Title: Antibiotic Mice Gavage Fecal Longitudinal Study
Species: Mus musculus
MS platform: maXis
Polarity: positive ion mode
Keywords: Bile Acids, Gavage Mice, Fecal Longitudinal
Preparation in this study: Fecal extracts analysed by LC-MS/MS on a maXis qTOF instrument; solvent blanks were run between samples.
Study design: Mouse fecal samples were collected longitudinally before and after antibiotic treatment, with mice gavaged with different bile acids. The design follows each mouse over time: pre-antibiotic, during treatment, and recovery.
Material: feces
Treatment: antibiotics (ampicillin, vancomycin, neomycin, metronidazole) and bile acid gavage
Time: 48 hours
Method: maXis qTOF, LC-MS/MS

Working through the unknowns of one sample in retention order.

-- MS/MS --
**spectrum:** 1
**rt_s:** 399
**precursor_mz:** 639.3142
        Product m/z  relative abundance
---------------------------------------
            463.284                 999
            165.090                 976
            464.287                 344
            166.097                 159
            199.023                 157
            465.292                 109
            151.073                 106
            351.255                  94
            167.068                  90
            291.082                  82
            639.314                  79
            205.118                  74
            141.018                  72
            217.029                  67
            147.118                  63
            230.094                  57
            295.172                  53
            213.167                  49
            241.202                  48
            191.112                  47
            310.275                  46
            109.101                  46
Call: Ion formula probably C34H48NaO10+.
Peak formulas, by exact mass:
109.101 C8H13+
141.018 C6H5O4+
151.073 C7H12NaO2+
165.090 C10H13O2+
167.068 C7H12NaO3+
199.023 C8H7O6+
291.082 C13H16NaO6+
463.284 C30H39O4+
639.314 C34H48NaO10+ (precursor)

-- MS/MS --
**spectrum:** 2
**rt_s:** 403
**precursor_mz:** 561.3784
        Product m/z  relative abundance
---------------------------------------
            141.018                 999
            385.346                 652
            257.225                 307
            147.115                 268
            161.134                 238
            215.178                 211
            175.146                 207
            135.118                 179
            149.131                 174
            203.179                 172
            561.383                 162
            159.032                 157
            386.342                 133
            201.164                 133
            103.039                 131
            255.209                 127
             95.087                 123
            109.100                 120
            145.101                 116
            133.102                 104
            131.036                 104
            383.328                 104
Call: Ion formula probably C33H53O7+.
Peak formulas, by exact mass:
103.039 C4H7O3+
109.100 C8H13+
133.102 C10H13+
141.018 C6H5O4+
145.101 C11H13+
201.164 C15H21+
203.179 C15H23+
215.178 C16H23+
385.346 C27H45O+
561.383 C33H53O7+ (precursor)

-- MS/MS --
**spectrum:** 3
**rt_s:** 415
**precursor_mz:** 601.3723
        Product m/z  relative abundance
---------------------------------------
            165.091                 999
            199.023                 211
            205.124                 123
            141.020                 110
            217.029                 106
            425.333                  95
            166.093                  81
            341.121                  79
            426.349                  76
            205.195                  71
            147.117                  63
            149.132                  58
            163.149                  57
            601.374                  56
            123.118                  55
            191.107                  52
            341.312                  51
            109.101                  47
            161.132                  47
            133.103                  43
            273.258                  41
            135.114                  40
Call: Ion formula probably C35H53O8+. This scan alone may not settle the call.
Peak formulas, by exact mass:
109.101 C8H13+
147.117 C11H15+
149.132 C11H17+
161.132 C12H17+
165.091 C10H13O2+
191.107 C12H15O2+
199.023 C8H7O6+
205.195 C15H25+
273.258 C20H33+
341.121 C16H21O8+
601.374 C35H53O8+ (precursor)

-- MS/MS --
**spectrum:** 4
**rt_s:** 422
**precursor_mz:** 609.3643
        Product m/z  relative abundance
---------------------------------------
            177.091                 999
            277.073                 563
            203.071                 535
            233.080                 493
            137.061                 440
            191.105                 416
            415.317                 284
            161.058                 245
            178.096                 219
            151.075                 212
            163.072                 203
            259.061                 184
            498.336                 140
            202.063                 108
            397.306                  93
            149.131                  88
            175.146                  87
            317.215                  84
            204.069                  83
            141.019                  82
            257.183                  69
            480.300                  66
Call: Composition C33H53O10+; not identified further. This scan alone may not settle the call.

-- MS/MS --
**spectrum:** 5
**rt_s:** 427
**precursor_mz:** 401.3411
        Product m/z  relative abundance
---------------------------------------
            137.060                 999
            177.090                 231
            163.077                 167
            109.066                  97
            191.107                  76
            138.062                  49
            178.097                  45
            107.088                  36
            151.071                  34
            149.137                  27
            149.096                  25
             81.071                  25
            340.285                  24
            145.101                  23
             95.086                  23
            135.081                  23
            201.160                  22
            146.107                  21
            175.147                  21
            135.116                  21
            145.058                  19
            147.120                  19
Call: Ion formula probably C27H45O2+. This scan alone may not settle the call.
Peak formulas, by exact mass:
137.060 C8H9O2+
177.090 C11H13O2+
191.107 C12H15O2+
Candidates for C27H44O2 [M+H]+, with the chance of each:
2,8-dimethyl-2-(4,8,12-trimethyltridecyl)chromen-6-ol, Cc1cc(O)cc2c1OC(C)(CCCC(C)CCCC(C)CCCC(C)C)C=C2, p=11%
CC(=CCCC1(C)CCc2cc(O)cc(C)c2O1)CCCC(C)CCCC(C)C, p=4%
CC(=CCCC(C)CCCC1(C)CCc2cc(O)cc(C)c2O1)CCCC(C)C, p=3%
CC(C)=CCCC(C)CCCC(C)CCCC1(C)CCc2cc(O)cc(C)c2O1, p=3%
other, p=79%

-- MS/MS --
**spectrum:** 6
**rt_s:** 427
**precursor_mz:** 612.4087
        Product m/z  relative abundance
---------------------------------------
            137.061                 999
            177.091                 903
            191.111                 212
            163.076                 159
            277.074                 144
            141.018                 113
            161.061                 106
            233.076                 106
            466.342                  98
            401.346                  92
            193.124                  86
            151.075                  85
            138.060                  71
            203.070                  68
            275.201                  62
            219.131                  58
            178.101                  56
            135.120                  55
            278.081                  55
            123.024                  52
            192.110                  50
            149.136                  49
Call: Ion formula probably C33H58NO9+. This scan alone may not settle the call.

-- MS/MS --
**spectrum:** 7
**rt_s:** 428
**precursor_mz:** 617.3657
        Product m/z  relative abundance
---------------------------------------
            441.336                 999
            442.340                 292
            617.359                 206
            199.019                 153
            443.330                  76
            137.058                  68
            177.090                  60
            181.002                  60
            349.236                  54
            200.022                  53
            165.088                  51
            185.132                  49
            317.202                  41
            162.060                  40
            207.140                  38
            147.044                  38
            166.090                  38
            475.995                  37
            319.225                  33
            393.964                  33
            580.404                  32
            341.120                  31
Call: Likely formula C33H54O9 ([M+Na]+, ion C33H54NaO9+).
Peak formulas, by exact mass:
137.058 C8H9O2+
165.088 C8H14NaO2+
177.090 C11H13O2+
185.132 C14H17+
441.336 C29H45O3+
443.330 C32H43O+
617.359 C33H54NaO9+ (precursor)

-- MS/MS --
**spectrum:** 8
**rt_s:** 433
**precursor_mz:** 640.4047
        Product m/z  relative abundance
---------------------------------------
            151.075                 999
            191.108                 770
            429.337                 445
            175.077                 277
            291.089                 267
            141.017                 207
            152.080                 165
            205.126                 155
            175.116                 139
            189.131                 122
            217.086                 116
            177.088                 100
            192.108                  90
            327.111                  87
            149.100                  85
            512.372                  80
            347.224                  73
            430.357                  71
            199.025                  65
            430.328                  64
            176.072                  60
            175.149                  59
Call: Ion formula probably C34H58NO10+. This scan alone may not settle the call.
Peak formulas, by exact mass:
141.017 C6H5O4+
151.075 C9H11O2+
175.149 C13H19+
217.086 C13H13O3+
291.089 C18H13NO3+•
429.337 C28H45O3+
512.372 C32H50NO4+
